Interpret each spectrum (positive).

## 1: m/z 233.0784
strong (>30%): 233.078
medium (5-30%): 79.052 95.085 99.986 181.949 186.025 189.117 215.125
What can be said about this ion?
Ion formula C11H14NaO4+; adduct and structure open. Another ion of the same compound would help confirm this. Retention time: 2.2 min.

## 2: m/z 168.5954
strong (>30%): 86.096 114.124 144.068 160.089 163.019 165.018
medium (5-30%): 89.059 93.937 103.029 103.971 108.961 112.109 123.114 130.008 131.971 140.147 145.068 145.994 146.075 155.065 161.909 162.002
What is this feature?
Formula: undetermined. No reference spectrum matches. Retention time: 2.2 min.

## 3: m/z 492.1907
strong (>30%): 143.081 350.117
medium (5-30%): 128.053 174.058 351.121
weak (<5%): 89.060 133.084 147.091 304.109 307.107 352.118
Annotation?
Likely CCN1CCN(C(=O)NC(C(=O)NCC2NC(C(=O)O)C(C)(C)S2)c2ccccc2)C(=O)C1=O (C22H29N5O6S, [M+H]+). Likely class: Carboxylic acids and derivatives. Estimated probability 0.75. Retention time: 2.3 min.
Annotated peaks: 128.053 C6H10NS+; 143.081 C6H11N2O2+ (piece *N1CCN(CC)C(=O)C1=O); 147.091 C9H11N2+; 174.058 C7H12NO2S+ (piece *CC1NC(C(=O)O)C(C)(C)S1); 350.117 C16H20N3O4S+ (piece *C(=O)NC(C(=O)NCC1NC(C(=O)O)C(C)(C)S1)c1ccccc1); 352.118 C20H18NO5+
Possible structures for C22H29N5O6S [M+H]+ (probability): CCN1CCN(C(=O)NC(C(=O)NCC2NC(C(=O)O)C(C)(C)S2)c2ccccc2)C(=O)C1=O (75%); other (25%)

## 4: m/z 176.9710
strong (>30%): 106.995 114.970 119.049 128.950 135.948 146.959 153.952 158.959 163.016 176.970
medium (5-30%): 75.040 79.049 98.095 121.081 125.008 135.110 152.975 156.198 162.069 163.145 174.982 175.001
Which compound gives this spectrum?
Best ion formula, uncertain: CH7O6P2+. Retention time: 2.4 min.

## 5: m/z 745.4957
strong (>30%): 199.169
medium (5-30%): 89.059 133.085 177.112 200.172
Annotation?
[M+H]+ of C36H72O15; best candidate, uncertain: CCCCCCCCCC(=O)OCCOCCOCCOCCOCCOCCOCCOCCOCCOCCOCCOCCOCCO. Likely class: Fatty Acyls. Estimated probability 0.53. Retention time: 3.6 min.
Annotated peaks: 89.059 C4H9O2+; 133.085 C6H13O3+; 177.112 C8H17O4+; 199.169 C12H23O2+
Possible structures for C36H72O15 [M+H]+ (probability): CCCCCCCCCC(=O)OCCOCCOCCOCCOCCOCCOCCOCCOCCOCCOCCOCCOCCO (53%); other (47%)

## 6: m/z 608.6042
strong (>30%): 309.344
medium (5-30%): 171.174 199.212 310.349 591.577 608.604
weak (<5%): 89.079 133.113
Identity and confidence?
Losses from the precursor: NH3 to 591.577. Low-mass fragments fit 171.174 C11H23O+. Formula: undetermined. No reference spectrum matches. Retention time: 5.8 min.

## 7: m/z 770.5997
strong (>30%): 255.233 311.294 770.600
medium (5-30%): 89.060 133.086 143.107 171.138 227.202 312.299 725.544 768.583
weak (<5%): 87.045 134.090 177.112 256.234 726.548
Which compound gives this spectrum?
Tentatively CCCCCCCCCCCCCCCCCC(=O)OCCOCCOCCOCCOCCOCCOCCOCCOCCOCCOCC or a related isomer (C40H80O12, [M+NH4]+). Estimated probability 0.63. Retention time: 6.1 min.
Annotated peaks: 87.045 C4H7O2+; 89.060 C4H9O2+; 133.086 C6H13O3+; 143.107 C8H15O2+; 171.138 C10H19O2+; 177.112 C8H17O4+; 311.294 C20H39O2+; 770.600 C40H84NO12+ (precursor)
Possible structures for C40H80O12 [M+NH4]+ (probability): CCCCCCCCCCCCCCCCCC(=O)OCCOCCOCCOCCOCCOCCOCCOCCOCCOCCOCC (63%); other (37%)

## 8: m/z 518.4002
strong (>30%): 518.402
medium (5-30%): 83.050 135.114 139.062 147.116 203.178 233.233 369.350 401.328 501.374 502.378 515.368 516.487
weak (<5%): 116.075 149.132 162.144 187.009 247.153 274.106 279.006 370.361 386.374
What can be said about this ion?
Losses from the precursor: NH3 to 501.374. Low-mass fragments fit 149.132 C11H17+, 147.116 C11H15+, 83.050 C5H7O+. Formula: undetermined. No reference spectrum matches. Retention time: 11.7 min.

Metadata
Sample origin: Homo sapiens
Acquired on: maXis
Material: feces (swab extract)
Extract: 90% ethanol
Study: AMG 500 09202016
Keywords: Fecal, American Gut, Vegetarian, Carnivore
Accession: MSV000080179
